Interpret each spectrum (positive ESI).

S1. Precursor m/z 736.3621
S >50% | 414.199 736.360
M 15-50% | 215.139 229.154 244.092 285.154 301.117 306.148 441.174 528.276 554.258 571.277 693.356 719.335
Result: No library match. No formula scored well. Precursor loses NH3 to 719.335, HNCO to 693.356. Retention 3.3 min.

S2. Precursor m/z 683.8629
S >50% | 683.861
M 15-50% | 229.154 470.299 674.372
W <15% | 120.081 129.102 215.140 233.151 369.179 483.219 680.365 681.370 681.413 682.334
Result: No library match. No formula scored well. Small ions: 129.102 C6H13N2O+, 120.081 C8H10N+. Retention 3.3 min.

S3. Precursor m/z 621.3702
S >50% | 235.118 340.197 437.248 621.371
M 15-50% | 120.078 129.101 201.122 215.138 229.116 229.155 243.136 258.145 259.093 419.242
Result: Ion C29H49N8O7+, likely [M+H]+ of C29H48N8O7; structure open. Class: Polypeptides. Retention 3.3 min.
Fragment ions: 621.371: precursor | 437.248: C20H33N6O5+ (C9H16N2O2 lost) | 340.197: C15H26N5O4+ | 243.136: C12H15N6+ | 229.155: C11H21N2O3+ | 229.116: C8H15N5O3+• | 215.138: C10H19N2O3+ | 129.101: C6H13N2O+

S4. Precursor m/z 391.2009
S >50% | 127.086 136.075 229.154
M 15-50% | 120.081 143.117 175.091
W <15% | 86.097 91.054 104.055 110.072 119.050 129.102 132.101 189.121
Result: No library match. No formula scored well. Small ions: 143.117 C7H15N2O+, 136.075 C8H10NO+, 129.102 C6H13N2O+, 120.081 C8H10N+, 91.054 C7H7+, 86.097 C5H12N+. Retention 3.3 min.

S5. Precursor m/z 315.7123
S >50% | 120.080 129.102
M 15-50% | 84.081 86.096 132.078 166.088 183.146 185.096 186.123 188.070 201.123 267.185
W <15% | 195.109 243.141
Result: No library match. No formula scored well. Small ions: 86.096 C5H12N+, 84.081 C5H10N+. Retention 3.3 min.

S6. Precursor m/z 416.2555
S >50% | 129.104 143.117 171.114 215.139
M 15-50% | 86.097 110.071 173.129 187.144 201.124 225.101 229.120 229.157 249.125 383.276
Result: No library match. No formula scored well. Small ions: 143.117 C7H15N2O+, 110.071 C5H8N3+. Retention 3.3 min.

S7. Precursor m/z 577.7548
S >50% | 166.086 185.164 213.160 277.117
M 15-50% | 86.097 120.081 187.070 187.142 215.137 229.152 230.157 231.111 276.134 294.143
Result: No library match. No formula scored well. Small ions: 166.086 C9H12NO2+, 120.081 C8H10N+. Retention 3.4 min.

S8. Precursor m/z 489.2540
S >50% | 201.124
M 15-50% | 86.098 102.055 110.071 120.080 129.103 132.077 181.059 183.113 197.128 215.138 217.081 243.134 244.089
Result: Tentative composition C21H37N4O9+. Retention 3.4 min.
Fragment ions: 217.081: C8H13N2O5+ | 215.138: C10H19N2O3+ | 201.124: C9H17N2O3+ | 197.128: C10H17N2O2+ | 183.113: C9H15N2O2+ | 132.077: C4H10N3O2+ | 129.103: C6H13N2O+ | 120.080: C8H10N+ | 110.071: C5H8N3+ | 102.055: C4H8NO2+

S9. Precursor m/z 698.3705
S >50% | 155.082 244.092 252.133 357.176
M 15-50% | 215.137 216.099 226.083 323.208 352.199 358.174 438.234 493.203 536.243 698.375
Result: Tentative composition C31H52N7O11+. This scan alone may not settle the call. Retention 3.4 min.
Fragment ions: 698.375: precursor | 536.243: C23H34N7O8+ (C8H18O3 lost) | 493.203: C21H29N6O8+ | 357.176: C15H25N4O6+ | 323.208: C16H27N4O3+ | 252.133: C12H18N3O3+ | 244.092: C9H14N3O5+ | 216.099: C9H10N7+ | 155.082: C7H11N2O2+

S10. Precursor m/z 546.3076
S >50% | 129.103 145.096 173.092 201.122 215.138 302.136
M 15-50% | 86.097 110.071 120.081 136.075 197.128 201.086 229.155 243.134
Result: Tentative composition C30H44NO8+. This spectrum alone may not be enough to confirm it. Much of the strong signal is not assigned to this ion. Retention 3.4 min.

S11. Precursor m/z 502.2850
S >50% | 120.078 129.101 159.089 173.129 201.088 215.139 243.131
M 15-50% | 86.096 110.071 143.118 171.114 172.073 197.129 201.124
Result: Tentative composition C22H40N5O8+. This scan alone may not settle the call. Retention 3.4 min.
Fragment ions: 243.131: C9H17N5O3+• | 215.139: C10H19N2O3+ | 201.124: C9H17N2O3+ | 201.088: C11H11N3O+• | 173.129: C8H17N2O2+ | 143.118: C7H15N2O+ | 129.101: C6H13N2O+ | 110.071: C5H8N3+ | 86.096: C5H12N+

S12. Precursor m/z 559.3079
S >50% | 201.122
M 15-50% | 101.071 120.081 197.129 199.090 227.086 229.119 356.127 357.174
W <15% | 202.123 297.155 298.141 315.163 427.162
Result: Tentative composition C24H43N6O9+. This scan alone may not settle the call. Retention 3.4 min.
Fragment ions: 297.155: C13H21N4O4+ | 229.119: C11H13N6+ | 201.122: C9H17N2O3+ | 197.129: C10H17N2O2+ | 120.081: C8H10N+ | 101.071: C4H9N2O+

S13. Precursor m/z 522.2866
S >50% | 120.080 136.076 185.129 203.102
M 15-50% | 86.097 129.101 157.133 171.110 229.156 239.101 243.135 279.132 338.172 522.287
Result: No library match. No formula scored well. Small ions: 136.076 C8H10NO+, 120.080 C8H10N+. Retention 3.4 min.

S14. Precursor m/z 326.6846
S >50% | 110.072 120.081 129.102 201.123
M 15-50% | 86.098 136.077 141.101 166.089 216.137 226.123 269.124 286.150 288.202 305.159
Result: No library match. No formula scored well. Small ions: 120.081 C8H10N+. Retention 3.4 min.

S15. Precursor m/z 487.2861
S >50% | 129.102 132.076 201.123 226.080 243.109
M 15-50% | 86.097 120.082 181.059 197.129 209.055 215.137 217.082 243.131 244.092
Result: Tentative composition C21H39N6O7+. Retention 3.4 min.
Fragment ions: 244.092: C9H14N3O5+ | 243.109: C9H15N4O4+ | 226.080: C7H10N6O3+• | 217.082: C8H13N2O5+ | 209.055: C9H9N2O4+ | 201.123: C9H17N2O3+ | 197.129: C10H17N2O2+ | 181.059: C6H7N5O2+• | 132.076: C4H10N3O2+ | 129.102: C6H13N2O+ | 86.097: C5H12N+

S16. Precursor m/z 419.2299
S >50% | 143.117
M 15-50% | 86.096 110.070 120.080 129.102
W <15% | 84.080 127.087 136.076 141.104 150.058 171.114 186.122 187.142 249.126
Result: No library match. No formula scored well. Small ions: 136.076 C8H10NO+, 129.102 C6H13N2O+, 120.080 C8H10N+, 86.096 C5H12N+, 84.080 C5H10N+. Retention 3.4 min.

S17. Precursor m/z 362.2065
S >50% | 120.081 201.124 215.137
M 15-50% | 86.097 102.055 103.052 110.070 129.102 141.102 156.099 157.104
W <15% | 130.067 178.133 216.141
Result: Composition C19H28N3O4+; not identified further. This scan alone may not settle the call. Retention 3.5 min.
Fragment ions: 201.124: C9H17N2O3+ (C10H11NO lost) | 178.133: C10H16N3+ (C9H12O4 lost) | 141.102: C7H13N2O+ | 129.102: C6H13N2O+ | 120.081: C8H10N+ | 102.055: C4H8NO2+ | 86.097: C5H12N+

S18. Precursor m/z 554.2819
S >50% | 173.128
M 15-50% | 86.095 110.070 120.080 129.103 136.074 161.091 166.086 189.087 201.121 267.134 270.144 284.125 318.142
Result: Ion C25H40N5O9+, likely [M+H]+ of C25H39N5O9; structure open. Retention 3.5 min.
Fragment ions: 318.142: C13H22N2O7+• | 270.144: C12H20N3O4+ | 267.134: C13H19N2O4+ | 189.087: C7H13N2O4+ | 173.128: C8H17N2O2+ | 166.086: C9H12NO2+ | 161.091: C6H13N2O3+ | 120.080: C8H10N+ | 110.070: C5H8N3+

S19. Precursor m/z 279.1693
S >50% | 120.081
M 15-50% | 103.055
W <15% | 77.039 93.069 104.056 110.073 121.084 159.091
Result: [M+H]+ of C15H22N2O3; a weak lead is 2-[[(2S)-2-amino-3-phenylpropanoyl]amino]hexanoic acid, CCCCC(NC(=O)C(N)Cc1ccccc1)C(=O)O or something close to it. Class: Carboxylic acids and derivatives. Retention 3.5 min.
Fragment ions: 120.081: C8H10N+ (C7H13NO3 lost) | 103.055: C8H7+ (C7H16N2O3 lost)

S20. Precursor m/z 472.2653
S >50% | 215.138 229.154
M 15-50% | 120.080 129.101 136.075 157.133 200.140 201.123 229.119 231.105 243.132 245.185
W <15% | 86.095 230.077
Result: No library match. No formula scored well. Small ions: 136.075 C8H10NO+, 120.080 C8H10N+. Retention 3.5 min.

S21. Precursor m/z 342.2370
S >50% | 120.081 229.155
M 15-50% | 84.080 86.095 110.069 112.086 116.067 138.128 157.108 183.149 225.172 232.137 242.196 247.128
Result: Ion C17H32N3O4+, likely [M+H]+ of C17H31N3O4; structure open. This scan alone may not settle the call. Retention 3.5 min.
Fragment ions: 229.155: C11H21N2O3+ (C6H11NO lost) | 183.149: C10H19N2O+ (C7H13NO3 lost) | 138.128: C9H16N+ | 120.081: C8H10N+ | 112.086: C5H10N3+ | 84.080: C5H10N+
Chance of each structure for C17H31N3O4 [M+H]+: diprotin A, CCC(C)C(N)C(=O)N1CCCC1C(=O)NC(C(=O)O)C(C)CC 0.14 | CC(C)CC(N)C(=O)N1CCC(C(=O)NC(C(=O)O)C(C)C)CC1 0.04 | CCC(C)C(N)C(=O)N1CCC(C(=O)NC(C(=O)O)C(C)C)CC1 0.04 | Ile-Leu-Pro, CCC(C)C(N)C(=O)NC(CC(C)C)C(=O)N1CCCC1C(=O)O 0.03 | not listed 0.75

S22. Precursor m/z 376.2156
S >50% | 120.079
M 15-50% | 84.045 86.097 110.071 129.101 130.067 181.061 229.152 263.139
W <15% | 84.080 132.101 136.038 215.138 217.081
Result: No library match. No formula scored well. Small ions: 110.071 C5H8N3+, 86.097 C5H12N+, 84.080 C5H10N+. Retention 3.5 min.

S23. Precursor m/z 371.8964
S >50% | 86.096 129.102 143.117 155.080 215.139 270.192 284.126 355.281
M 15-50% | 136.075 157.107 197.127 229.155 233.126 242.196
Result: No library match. No formula scored well. Small ions: 136.075 C8H10NO+, 129.102 C6H13N2O+, 86.096 C5H12N+. Retention 3.5 min.

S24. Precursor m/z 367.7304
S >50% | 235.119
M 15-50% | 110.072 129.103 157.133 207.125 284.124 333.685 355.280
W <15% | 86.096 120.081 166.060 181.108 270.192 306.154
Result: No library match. No formula scored well. Small ions: 129.103 C6H13N2O+, 120.081 C8H10N+, 86.096 C5H12N+. Retention 3.5 min.

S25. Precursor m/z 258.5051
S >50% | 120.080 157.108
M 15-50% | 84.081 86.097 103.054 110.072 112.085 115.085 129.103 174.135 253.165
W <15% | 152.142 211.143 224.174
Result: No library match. No formula scored well. Retention 3.5 min.

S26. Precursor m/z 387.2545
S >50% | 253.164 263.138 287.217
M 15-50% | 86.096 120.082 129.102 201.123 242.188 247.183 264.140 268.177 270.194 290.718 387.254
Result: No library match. No formula scored well. Small ions: 129.102 C6H13N2O+, 86.096 C5H12N+. Retention 3.5 min.

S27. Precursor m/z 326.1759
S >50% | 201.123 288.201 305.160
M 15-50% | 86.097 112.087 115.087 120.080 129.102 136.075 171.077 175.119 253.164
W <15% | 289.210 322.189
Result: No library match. No formula scored well. Small ions: 129.102 C6H13N2O+, 120.080 C8H10N+, 115.087 C5H11N2O+, 112.087 C5H10N3+. Retention 3.5 min.

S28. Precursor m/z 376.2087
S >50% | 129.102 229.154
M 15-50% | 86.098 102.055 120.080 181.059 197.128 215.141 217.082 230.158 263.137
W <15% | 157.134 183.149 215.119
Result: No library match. No formula scored well. Small ions: 129.102 C6H13N2O+, 120.080 C8H10N+, 102.055 C4H8NO2+. Retention 3.5 min.

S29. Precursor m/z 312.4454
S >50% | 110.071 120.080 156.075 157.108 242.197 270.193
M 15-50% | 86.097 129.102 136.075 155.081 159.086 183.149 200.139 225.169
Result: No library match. No formula scored well. Small ions: 110.071 C5H8N3+, 86.097 C5H12N+. Retention 3.5 min.

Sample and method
Organism: Homo sapiens
Instrument: maXis
Preparation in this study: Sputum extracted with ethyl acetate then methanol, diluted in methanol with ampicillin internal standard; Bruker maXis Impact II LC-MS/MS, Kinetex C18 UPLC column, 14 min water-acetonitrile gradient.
Run details: method: Bruker maXis Impact II, C18 reversed-phase LC-MS/MS; clinical group: cystic fibrosis; material: sputum; extract: ethyl acetate and methanol
Study: Longitudinal CF Sputum Samples
